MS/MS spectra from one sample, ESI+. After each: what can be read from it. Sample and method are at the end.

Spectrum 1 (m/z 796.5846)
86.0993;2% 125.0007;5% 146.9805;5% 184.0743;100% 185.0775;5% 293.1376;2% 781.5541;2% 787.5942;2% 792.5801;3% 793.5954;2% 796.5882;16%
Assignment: C45H83NO8P+; most likely C45H82NO8P as [M+H]+. No structure assigned. Class: Glycerophospholipids. Confidence 0.81. Elutes at 9.6 min.
Annotated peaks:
  125.0007: C2H6O4P+
  184.0743: C5H15NO4P+
  796.5882: C45H83NO8P+ precursor

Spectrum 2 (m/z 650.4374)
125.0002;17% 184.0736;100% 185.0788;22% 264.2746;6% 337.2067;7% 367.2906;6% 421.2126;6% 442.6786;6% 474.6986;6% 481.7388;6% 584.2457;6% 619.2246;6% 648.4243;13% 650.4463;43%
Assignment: C33H65NO9P+; most likely C33H64NO9P as [M+H]+. No structure assigned. Class: Glycerophospholipids. Confidence 0.81. Elutes at 9.6 min.
Annotated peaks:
  125.0002: C2H6O4P+
  184.0736: C5H15NO4P+
  650.4463: C33H65NO9P+ precursor

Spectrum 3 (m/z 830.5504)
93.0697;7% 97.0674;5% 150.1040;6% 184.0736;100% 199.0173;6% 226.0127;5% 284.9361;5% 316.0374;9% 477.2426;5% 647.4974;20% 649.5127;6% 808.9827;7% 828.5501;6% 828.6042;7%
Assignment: Ion formula probably C44H81NO11P+. This scan alone may not settle the call. Confidence 0.88. Elutes at 9.7 min.
Annotated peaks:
  93.0697: C7H9+
  184.0736: C5H15NO4P+
  199.0173: C8H8O4P+
  226.0127: C5H9NO7P+
  316.0374: C15H11NO5P+

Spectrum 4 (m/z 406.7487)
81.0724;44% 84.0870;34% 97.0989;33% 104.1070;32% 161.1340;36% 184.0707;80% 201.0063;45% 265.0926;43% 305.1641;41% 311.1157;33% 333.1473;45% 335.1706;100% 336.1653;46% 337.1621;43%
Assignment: No confident match or formula. Elutes at 9.8 min.

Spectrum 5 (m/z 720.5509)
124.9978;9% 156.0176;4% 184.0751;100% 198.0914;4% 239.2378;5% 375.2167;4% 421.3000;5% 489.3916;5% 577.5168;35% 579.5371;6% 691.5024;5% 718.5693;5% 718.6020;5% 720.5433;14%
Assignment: Ion formula probably C39H79NO8P+. Class: Glycerophospholipids. Confidence 0.75. Elutes at 9.8 min.
Annotated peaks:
  184.0751: C5H15NO4P+
  198.0914: C13H12NO+
  239.2378: C16H31O+
  579.5371: C37H71O4+

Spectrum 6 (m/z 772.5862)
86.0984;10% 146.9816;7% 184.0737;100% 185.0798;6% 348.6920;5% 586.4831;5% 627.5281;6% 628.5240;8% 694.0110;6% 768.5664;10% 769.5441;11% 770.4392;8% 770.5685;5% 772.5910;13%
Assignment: C43H83NO8P+; most likely C43H82NO8P as [M+H]+. No structure assigned. Class: Glycerophospholipids. Confidence 0.96. Elutes at 9.9 min.
Annotated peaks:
  184.0737: C5H15NO4P+
  772.5910: C43H83NO8P+ precursor

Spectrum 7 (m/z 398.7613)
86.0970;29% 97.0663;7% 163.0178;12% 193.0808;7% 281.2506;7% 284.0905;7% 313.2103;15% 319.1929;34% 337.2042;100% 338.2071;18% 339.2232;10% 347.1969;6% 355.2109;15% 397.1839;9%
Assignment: No confident match or formula. Elutes at 10.0 min.

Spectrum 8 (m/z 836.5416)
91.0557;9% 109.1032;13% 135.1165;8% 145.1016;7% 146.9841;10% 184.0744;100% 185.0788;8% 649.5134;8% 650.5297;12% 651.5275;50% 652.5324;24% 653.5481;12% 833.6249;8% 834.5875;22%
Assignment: Likely the lipid PS 40:6 (C46H78NO10P, [M+H]+). Confidence 0.84. Elutes at 10.0 min.
Annotated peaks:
  91.0557: C7H7+
  145.1016: C11H13+
  184.0744: C5H15NO4P+
  650.5297: C39H73NO4P+

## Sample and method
Instrument: maXis 4G
Study design: Plasma from portal vein and peripheral blood of germ-free and specific-pathogen-free mice was profiled to see how the gut microbiota shapes circulating metabolites such as bile acids. Each sample was run undiluted and at 10x dilution.
Sample metadata: run type: blank
Title: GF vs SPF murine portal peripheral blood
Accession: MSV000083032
